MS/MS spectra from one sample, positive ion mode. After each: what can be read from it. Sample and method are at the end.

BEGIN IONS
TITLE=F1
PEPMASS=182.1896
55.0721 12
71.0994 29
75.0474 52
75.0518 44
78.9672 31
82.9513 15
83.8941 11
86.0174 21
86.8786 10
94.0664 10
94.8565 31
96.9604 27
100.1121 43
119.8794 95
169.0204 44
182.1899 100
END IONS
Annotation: Best ion formula, uncertain: C12H24N+. This scan alone may not settle the call. Much of the strong signal is not assigned to this ion. tR 7.2 min. Energy setting: 15.

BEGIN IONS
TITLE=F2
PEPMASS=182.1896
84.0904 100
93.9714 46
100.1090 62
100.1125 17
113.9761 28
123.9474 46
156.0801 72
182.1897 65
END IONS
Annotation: Best ion formula, uncertain: C12H24N+. Much of the strong signal is not assigned to this ion. tR 7.2 min. Energy setting: 15.

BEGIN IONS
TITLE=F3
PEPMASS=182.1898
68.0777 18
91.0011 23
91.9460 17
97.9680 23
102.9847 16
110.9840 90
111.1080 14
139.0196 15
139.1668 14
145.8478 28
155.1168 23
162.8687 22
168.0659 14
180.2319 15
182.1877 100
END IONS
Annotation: Best ion formula, uncertain: C12H24N+. This scan alone may not settle the call. Much of the strong signal is not assigned to this ion. tR 7.2 min. Energy setting: 15.

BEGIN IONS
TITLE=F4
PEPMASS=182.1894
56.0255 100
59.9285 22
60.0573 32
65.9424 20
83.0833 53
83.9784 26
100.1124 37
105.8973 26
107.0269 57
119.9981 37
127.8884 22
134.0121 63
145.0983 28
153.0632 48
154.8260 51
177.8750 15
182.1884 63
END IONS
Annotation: Ion formula C12H24N+; adduct and structure open. This scan alone may not settle the call. Much of the strong signal is not assigned to this ion. tR 7.2 min. Energy setting: 15.

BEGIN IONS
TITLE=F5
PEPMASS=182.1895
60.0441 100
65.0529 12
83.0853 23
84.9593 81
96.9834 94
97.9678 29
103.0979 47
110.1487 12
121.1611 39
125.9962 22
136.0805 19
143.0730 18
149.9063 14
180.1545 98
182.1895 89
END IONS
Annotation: Ion formula C12H24N+; adduct and structure open. This scan alone may not settle the call. Much of the strong signal is not assigned to this ion. tR 7.3 min. Energy setting: 15.

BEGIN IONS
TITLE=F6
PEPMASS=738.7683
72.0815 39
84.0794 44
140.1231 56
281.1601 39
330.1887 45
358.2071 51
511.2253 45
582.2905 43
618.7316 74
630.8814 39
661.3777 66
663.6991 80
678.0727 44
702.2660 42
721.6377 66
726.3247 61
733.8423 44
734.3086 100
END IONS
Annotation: No formula scored well. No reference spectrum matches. The spectrum may be mixed. tR 7.3 min. Energy setting: 15.

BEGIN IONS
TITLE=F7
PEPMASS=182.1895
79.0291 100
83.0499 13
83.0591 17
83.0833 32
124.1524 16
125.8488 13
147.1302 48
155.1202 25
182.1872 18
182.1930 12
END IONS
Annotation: Best ion formula, uncertain: C12H24N+. Much of the strong signal is not assigned to this ion. tR 7.3 min. Energy setting: 15.

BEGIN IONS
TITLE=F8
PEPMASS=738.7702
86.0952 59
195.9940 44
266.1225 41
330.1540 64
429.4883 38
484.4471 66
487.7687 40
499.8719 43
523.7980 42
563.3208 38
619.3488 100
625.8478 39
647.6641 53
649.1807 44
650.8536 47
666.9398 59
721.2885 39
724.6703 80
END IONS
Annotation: No formula scored well. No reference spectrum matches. The spectrum may be mixed. tR 7.3 min. Energy setting: 15.

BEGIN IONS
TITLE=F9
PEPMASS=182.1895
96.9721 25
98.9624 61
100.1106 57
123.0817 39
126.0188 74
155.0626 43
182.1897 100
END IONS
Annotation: Best ion formula, uncertain: C12H24N+. Much of the strong signal is not assigned to this ion. tR 7.3 min. Energy setting: 15.

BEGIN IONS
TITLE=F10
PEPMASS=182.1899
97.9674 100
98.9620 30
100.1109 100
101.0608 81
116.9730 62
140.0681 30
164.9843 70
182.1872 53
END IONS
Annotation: Best ion formula, uncertain: C12H24N+. Much of the strong signal is not assigned to this ion. tR 7.3 min. Energy setting: 15.

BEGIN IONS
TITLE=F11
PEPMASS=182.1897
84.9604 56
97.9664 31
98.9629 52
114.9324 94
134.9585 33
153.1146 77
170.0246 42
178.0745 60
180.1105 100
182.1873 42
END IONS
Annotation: Best ion formula, uncertain: C12H24N+. This scan alone may not settle the call. Much of the strong signal is not assigned to this ion. tR 7.3 min. Energy setting: 15.

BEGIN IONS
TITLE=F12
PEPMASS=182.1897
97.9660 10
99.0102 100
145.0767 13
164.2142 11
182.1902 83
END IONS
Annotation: Best ion formula, uncertain: C12H24N+. This scan alone may not settle the call. Much of the strong signal is not assigned to this ion. tR 7.3 min. Energy setting: 15.

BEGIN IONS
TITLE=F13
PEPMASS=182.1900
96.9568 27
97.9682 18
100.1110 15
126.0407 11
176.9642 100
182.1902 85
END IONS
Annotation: Best ion formula, uncertain: C12H24N+. This scan alone may not settle the call. Much of the strong signal is not assigned to this ion. tR 7.3 min. Energy setting: 15.

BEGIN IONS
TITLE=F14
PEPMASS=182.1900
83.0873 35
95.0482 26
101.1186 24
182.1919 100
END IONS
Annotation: Ion formula C12H24N+; adduct and structure open. This scan alone may not settle the call. tR 7.4 min. Energy setting: 15.

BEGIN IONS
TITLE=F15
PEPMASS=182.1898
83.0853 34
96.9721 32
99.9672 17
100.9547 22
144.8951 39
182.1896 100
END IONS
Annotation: Best ion formula, uncertain: C12H24N+. This scan alone may not settle the call. tR 7.4 min. Energy setting: 15.

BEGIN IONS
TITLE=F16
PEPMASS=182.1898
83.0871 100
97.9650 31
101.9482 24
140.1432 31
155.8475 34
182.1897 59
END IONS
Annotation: Best ion formula, uncertain: C12H24N+. This scan alone may not settle the call. Estimated probability 0.88. tR 7.4 min. Energy setting: 15.
Peaks:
- 182.1897 C12H24N+ (precursor)
- 140.1432 C9H18N+ loss of C3H6
- 83.0871 C6H11+ loss of C6H13N

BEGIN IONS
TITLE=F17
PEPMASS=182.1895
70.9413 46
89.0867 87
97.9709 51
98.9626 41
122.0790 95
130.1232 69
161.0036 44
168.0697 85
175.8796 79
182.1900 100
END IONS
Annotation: Best ion formula, uncertain: C12H24N+. This scan alone may not settle the call. Much of the strong signal is not assigned to this ion. tR 7.4 min. Energy setting: 15.

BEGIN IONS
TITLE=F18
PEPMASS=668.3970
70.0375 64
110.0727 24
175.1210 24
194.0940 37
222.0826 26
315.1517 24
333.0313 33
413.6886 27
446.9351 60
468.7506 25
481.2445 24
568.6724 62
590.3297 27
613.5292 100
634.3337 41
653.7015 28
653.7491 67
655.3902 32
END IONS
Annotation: No formula scored well. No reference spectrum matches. The spectrum may be mixed. tR 7.4 min. Energy setting: 15.

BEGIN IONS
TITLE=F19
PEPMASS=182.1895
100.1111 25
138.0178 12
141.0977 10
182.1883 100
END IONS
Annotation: Best ion formula, uncertain: C12H24N+. Estimated probability 0.89. tR 7.4 min. Energy setting: 15.
Peaks:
- 182.1883 C12H24N+ (precursor)
- 100.1111 C6H14N+ loss of C6H10

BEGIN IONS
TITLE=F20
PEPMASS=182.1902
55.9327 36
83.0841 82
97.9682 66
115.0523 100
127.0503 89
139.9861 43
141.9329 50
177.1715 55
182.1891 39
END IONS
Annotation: Best ion formula, uncertain: C12H24N+. Much of the strong signal is not assigned to this ion. tR 7.4 min. Energy setting: 15.

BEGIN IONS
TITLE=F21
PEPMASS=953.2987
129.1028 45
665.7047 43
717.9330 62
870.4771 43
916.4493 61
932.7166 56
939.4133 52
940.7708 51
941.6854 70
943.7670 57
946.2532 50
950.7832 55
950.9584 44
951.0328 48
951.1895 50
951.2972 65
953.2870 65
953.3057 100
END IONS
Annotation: Likely multiply charged ion. Another ion of the same compound would help confirm this. Estimated probability 0.90. The spectrum may be mixed. tR 7.5 min. Energy setting: 15.

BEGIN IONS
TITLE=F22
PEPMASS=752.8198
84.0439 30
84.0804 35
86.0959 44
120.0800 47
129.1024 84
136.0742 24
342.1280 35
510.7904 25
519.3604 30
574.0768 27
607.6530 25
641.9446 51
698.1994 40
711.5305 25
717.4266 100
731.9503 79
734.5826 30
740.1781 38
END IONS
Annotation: No formula scored well. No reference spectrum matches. The spectrum may be mixed. tR 7.5 min. Energy setting: 15.

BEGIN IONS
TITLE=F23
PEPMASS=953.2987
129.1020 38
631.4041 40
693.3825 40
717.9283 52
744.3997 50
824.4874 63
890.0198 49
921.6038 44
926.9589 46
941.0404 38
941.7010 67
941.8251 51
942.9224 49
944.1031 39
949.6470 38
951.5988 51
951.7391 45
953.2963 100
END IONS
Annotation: Likely multiply charged ion. Another ion of the same compound would help confirm this. Estimated probability 0.90. The spectrum may be mixed. tR 7.5 min. Energy setting: 15.

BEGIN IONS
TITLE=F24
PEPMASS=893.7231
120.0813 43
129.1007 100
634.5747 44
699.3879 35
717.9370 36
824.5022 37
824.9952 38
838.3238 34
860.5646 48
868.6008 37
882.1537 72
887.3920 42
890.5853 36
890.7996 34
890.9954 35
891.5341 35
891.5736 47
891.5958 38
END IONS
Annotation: Likely multiply charged ion. Another ion of the same compound would help confirm this. Estimated probability 0.90. The spectrum may be mixed. tR 7.5 min. Energy setting: 15.

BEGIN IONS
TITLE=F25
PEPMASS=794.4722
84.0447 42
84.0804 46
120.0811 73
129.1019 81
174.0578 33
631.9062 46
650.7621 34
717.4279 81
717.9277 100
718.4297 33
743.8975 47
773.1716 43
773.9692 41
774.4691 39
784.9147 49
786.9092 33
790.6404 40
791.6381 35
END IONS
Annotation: Likely multiply charged ion. Another ion of the same compound would help confirm this. Estimated probability 0.90. The spectrum may be mixed. tR 7.5 min. Energy setting: 15.

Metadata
Instrument: Waters SYNAPT G2-S
